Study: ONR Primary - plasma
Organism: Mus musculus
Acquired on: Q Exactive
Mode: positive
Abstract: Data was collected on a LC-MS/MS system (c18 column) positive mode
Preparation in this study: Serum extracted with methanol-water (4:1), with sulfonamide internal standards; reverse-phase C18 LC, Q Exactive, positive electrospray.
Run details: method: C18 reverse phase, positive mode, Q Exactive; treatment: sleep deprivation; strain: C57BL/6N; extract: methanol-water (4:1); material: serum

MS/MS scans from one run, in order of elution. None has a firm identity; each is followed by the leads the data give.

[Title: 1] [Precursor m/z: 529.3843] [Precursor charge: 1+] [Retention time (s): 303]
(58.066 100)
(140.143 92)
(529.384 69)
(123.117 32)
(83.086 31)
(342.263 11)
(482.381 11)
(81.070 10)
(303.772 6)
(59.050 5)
C28H53N2O7+; most likely C28H52N2O7 as [M+H]+. No structure assigned. (p = 0.86).
Peak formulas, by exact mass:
- 529.384 = C28H53N2O7+ precursor
- 342.263 = C19H36NO4+
- 140.143 = C9H18N+
- 123.117 = C9H15+
- 83.086 = C6H11+
- 81.070 = C6H9+
- 59.050 = C3H7O+
- 58.066 = C3H8N+

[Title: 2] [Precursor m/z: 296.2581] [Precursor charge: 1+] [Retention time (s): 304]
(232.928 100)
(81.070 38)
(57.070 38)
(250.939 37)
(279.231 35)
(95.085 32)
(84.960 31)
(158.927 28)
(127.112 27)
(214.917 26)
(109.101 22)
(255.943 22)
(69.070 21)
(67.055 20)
The ion is C18H34NO2+. (p = 0.94).
Peak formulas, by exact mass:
- 279.231 = C18H31O2+ (NH3 lost)
- 127.112 = C8H15O+
- 109.101 = C8H13+
- 95.085 = C7H11+
- 81.070 = C6H9+
- 69.070 = C5H9+
- 67.055 = C5H7+
- 57.070 = C4H9+

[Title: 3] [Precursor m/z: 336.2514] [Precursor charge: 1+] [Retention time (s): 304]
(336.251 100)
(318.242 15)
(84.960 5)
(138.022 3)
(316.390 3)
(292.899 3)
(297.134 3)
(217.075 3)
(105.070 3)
Tentative composition C18H35NNaO3+. This scan alone may not settle the call.

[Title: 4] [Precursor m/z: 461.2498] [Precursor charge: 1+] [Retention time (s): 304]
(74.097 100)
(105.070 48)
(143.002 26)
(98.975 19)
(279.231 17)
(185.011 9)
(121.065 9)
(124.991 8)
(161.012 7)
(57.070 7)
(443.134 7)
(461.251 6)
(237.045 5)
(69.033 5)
By mass alone: 121.065 C8H9O+, 105.070 C8H9+, 74.097 C4H12N+, 69.033 C4H5O+, 57.070 C4H9+. No confident formula. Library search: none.

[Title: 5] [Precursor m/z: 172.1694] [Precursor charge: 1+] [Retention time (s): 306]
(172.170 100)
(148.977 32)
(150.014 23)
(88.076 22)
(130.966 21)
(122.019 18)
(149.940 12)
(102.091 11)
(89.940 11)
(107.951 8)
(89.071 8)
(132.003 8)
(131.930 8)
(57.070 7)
C10H22NO+; most likely C10H21NO as [M+H]+. No structure assigned.

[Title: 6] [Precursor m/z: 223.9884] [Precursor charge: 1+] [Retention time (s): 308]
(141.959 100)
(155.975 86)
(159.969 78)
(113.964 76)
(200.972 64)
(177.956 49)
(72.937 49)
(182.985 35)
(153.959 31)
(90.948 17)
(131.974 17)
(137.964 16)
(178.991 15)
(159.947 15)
Reads as inorganic or metal-containing ion. (p = 0.80)

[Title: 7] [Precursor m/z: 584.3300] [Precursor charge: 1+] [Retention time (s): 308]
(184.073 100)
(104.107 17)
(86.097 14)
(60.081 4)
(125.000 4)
By mass alone: 104.107 C5H14NO+, 86.097 C5H12N+. Possible markers: 104.107 (choline). Ranked ion formulas (unconfirmed): C30H47N3NaO7+ (score 0.10, explains 94%). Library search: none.

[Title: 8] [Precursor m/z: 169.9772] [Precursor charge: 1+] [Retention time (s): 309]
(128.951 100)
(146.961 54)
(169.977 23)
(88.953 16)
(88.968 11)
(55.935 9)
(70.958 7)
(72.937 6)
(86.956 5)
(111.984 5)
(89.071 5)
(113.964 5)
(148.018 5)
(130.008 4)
Reads as inorganic or metal-containing ion. (p = 0.80)

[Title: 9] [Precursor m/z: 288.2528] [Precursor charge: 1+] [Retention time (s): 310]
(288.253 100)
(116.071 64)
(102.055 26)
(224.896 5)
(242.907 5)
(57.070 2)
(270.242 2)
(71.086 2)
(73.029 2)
[M+H]+ of C16H33NO3; probably 2-(dodecylamino)-3-hydroxybutanoic acid, CCCCCCCCCCCCNC(C(=O)O)C(C)O or a near isomer. (p = 0.77).
Peak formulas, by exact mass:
- 288.253 = C16H34NO3+ precursor
- 116.071 = C5H10NO2+
- 102.055 = C4H8NO2+
Structure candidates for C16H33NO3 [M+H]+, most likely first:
- 2-(dodecylamino)-3-hydroxybutanoic acid, CCCCCCCCCCCCNC(C(=O)O)C(C)O 34%
- 3-[2-hydroxydodecyl(methyl)amino]propanoic acid, CCCCCCCCCCC(O)CN(C)CCC(=O)O 6%
- something else 60%

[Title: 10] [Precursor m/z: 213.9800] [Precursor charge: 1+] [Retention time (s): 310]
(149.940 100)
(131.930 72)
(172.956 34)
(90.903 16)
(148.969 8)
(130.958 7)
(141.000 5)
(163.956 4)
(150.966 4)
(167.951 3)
Reads as inorganic or metal-containing ion. (p = 0.80)

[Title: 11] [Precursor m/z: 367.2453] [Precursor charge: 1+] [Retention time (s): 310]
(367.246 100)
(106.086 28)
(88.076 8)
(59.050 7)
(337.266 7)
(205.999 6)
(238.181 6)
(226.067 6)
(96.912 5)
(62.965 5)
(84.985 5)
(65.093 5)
By mass alone: 106.086 C4H12NO2+, 88.076 C4H10NO+, 59.050 C3H7O+. No confident formula. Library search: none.

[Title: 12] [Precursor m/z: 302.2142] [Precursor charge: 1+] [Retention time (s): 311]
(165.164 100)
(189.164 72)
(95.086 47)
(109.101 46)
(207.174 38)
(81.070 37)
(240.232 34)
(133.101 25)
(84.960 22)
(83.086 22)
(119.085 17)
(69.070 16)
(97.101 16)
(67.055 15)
Tentative composition C16H32NO2S+. (p = 0.81).
Peak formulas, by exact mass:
- 240.232 = C15H30NO+ (CH2OS lost)
- 207.174 = C14H23O+ (C2H9NOS lost)
- 189.164 = C14H21+
- 165.164 = C12H21+
- 133.101 = C10H13+
- 119.085 = C9H11+
- 109.101 = C8H13+
- 97.101 = C7H13+
- 95.086 = C7H11+
- 83.086 = C6H11+
- 81.070 = C6H9+
- 69.070 = C5H9+
- 67.055 = C5H7+

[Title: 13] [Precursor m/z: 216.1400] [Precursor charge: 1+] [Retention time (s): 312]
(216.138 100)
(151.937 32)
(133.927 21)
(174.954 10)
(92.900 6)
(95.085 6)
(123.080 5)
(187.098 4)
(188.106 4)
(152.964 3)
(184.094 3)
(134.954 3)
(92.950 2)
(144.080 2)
By mass alone: 123.080 C8H11O+, 95.085 C7H11+. No confident formula. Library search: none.

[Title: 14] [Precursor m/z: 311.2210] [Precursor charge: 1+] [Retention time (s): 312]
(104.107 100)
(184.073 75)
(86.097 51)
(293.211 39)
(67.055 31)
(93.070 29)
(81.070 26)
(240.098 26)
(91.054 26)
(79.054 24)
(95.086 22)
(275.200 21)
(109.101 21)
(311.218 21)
Neutral losses: H2O to 293.211, 2 H2O to 275.200. By mass alone: 109.101 C8H13+, 104.107 C5H14NO+, 95.086 C7H11+, 93.070 C7H9+, 91.054 C7H7+, 86.097 C5H12N+, 81.070 C6H9+, 79.054 C6H7+, 67.055 C5H7+. Possible markers: 104.107 (choline), 91.054 (benzyl or tropylium). No confident formula. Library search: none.

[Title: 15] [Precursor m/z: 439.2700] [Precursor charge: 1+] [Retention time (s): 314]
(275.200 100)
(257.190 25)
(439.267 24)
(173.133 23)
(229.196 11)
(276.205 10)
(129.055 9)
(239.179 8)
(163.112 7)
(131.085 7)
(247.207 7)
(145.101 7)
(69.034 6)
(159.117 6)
Tentative composition C24H39O7+. (p = 0.78).
Peak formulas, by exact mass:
- 439.267 = C24H39O7+ precursor
- 275.200 = C18H27O2+
- 257.190 = C18H25O+
- 239.179 = C18H23+
- 229.196 = C17H25+
- 173.133 = C13H17+
- 163.112 = C11H15O+
- 159.117 = C12H15+
- 145.101 = C11H13+
- 131.085 = C10H11+
- 129.055 = C6H9O3+
- 69.034 = C4H5O+

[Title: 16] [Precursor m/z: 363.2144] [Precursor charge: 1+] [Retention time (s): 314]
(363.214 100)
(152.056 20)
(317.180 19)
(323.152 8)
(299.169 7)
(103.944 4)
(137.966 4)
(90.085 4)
Tentative composition C19H32NaO5+. This ion alone may not settle the call.

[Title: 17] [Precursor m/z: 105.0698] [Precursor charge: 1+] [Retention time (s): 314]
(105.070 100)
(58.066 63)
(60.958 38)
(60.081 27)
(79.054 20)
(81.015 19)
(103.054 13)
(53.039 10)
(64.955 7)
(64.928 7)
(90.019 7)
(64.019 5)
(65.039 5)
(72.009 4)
Tentative composition C8H9+.

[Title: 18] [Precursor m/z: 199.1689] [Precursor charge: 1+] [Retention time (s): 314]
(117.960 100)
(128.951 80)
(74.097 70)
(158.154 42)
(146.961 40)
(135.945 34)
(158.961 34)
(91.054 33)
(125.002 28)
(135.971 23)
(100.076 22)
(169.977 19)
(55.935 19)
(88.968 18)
C12H23O2+; most likely C12H22O2 as [M+H]+. No structure assigned. Some main peaks are unassigned, so the spectrum may be mixed.

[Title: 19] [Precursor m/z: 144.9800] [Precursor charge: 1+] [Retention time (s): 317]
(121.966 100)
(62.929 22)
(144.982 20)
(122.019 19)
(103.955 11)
Reads as inorganic or metal-containing ion. (p = 0.80)

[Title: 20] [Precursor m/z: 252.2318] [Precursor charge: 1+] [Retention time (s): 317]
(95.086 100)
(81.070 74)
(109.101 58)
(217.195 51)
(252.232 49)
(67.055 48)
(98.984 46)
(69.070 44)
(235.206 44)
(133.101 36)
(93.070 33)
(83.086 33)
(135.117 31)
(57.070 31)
Tentatively the lipid FA 16:2 amide (C16H29NO, [M+H]+). (p = 0.55).
Peak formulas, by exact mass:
- 252.232 = C16H30NO+ precursor
- 235.206 = C16H27O+ (NH3 lost)
- 217.195 = C16H25+ (H2O + NH3 lost)
- 135.117 = C10H15+
- 133.101 = C10H13+
- 109.101 = C8H13+
- 95.086 = C7H11+
- 93.070 = C7H9+
- 83.086 = C6H11+
- 81.070 = C6H9+
- 69.070 = C5H9+
- 67.055 = C5H7+
- 57.070 = C4H9+

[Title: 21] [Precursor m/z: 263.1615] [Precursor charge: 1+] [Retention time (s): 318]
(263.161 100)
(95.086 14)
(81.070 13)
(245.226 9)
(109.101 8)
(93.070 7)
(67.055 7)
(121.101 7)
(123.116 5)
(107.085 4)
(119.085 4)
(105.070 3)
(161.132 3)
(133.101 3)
Tentative composition C14H24NaO3+. (p = 0.72).
Peak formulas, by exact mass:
- 263.161 = C14H24NaO3+ precursor
- 161.132 = C12H17+
- 133.101 = C10H13+
- 123.116 = C9H15+
- 121.101 = C9H13+
- 119.085 = C9H11+
- 109.101 = C8H13+
- 107.085 = C8H11+
- 105.070 = C8H9+
- 95.086 = C7H11+
- 93.070 = C7H9+
- 81.070 = C6H9+
- 67.055 = C5H7+

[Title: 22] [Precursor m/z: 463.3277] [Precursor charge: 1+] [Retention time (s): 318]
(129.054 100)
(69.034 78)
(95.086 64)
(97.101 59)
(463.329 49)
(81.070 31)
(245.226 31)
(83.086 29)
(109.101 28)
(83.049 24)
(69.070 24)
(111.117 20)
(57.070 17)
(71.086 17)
C24H47O8+; most likely C24H46O8 as [M+H]+. No structure assigned. Class: Fatty Acyls. (p = 0.76).
Peak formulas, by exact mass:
- 463.329 = C24H47O8+ precursor
- 245.226 = C18H29+
- 129.054 = C6H9O3+
- 111.117 = C8H15+
- 109.101 = C8H13+
- 97.101 = C7H13+
- 95.086 = C7H11+
- 83.086 = C6H11+
- 83.049 = C5H7O+
- 81.070 = C6H9+
- 71.086 = C5H11+
- 69.070 = C5H9+
- 69.034 = C4H5O+
- 57.070 = C4H9+
Structure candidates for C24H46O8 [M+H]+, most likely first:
- CCCCCCCCC1OC1CCCCCCCC(=O)OCC(O)C(O)C(O)C(O)CO 9%
- CCCCCCCCC(O)C(O)CCCCCCCC(=O)OCC(O)C1OCC(O)C1O (in silico) 7%
- something else 84%

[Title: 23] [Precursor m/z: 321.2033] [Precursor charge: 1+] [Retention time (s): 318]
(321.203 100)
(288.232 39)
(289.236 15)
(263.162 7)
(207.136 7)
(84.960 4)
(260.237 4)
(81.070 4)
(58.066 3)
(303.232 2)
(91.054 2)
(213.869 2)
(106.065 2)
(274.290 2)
By mass alone: 91.054 C7H7+, 81.070 C6H9+, 58.066 C3H8N+. No confident formula. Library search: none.

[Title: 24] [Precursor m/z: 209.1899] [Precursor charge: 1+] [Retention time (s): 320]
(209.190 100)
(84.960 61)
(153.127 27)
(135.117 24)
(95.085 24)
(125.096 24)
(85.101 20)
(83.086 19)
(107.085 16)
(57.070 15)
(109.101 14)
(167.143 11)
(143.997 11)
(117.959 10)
The ion is C14H25O+. (p = 0.97).
Peak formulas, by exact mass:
- 209.190 = C14H25O+ precursor
- 167.143 = C11H19O+ (C3H6 lost)
- 153.127 = C10H17O+ (C4H8 lost)
- 135.117 = C10H15+ (C4H10O lost)
- 125.096 = C8H13O+ (C6H12 lost)
- 109.101 = C8H13+
- 107.085 = C8H11+
- 95.085 = C7H11+
- 85.101 = C6H13+
- 83.086 = C6H11+
- 57.070 = C4H9+
Structure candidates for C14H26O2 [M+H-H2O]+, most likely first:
- 2,4,7,9-Tetramethyl-5-decyne-4,7-diol, CC(C)CC(C)(O)C#CC(C)(O)CC(C)C 30%
- something else 70%

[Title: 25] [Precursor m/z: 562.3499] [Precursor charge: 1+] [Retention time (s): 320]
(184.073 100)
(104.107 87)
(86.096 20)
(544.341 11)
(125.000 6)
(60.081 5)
Probably PC 20:2, C28H52NO8P, as [M+H]+. (p = 0.83).
Peak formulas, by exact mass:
- 544.341 = C28H51NO7P+ (H2O lost)
- 184.073 = C5H15NO4P+
- 125.000 = C2H6O4P+
- 104.107 = C5H14NO+
- 86.096 = C5H12N+
- 60.081 = C3H10N+

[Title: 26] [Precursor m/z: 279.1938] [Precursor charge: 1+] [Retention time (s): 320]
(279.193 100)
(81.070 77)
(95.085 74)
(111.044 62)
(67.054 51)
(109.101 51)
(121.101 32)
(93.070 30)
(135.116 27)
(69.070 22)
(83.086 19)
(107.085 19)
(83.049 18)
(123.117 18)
By mass alone: 135.116 C10H15+, 123.117 C9H15+, 121.101 C9H13+, 111.044 C6H7O2+, 109.101 C8H13+, 107.085 C8H11+, 95.085 C7H11+, 93.070 C7H9+, 83.086 C6H11+, 83.049 C5H7O+, 81.070 C6H9+, 69.070 C5H9+, 67.054 C5H7+. No confident formula. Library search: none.

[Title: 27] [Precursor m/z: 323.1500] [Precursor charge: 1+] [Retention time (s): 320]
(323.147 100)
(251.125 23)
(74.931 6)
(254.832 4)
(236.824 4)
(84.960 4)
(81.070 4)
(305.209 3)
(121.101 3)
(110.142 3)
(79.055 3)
By mass alone: 121.101 C9H13+, 81.070 C6H9+, 79.055 C6H7+. No confident formula. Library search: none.

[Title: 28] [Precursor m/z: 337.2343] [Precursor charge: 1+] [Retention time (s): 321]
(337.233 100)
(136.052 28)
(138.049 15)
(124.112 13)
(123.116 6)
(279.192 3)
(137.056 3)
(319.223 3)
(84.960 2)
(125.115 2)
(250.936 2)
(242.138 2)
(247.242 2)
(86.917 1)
By mass alone: 124.112 C8H14N+, 123.116 C9H15+. No confident formula. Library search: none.

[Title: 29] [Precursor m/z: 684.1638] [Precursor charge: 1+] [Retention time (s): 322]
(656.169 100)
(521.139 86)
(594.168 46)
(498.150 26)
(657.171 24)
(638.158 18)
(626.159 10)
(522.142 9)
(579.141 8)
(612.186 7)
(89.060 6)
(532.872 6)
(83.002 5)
Neutral losses: CO to 656.169, CH2O2 to 638.158. By mass alone: 89.060 C4H9O2+. Ranked ion formulas (unconfirmed): C24H35N3O18P+ (score 0.18, explains 84%). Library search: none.
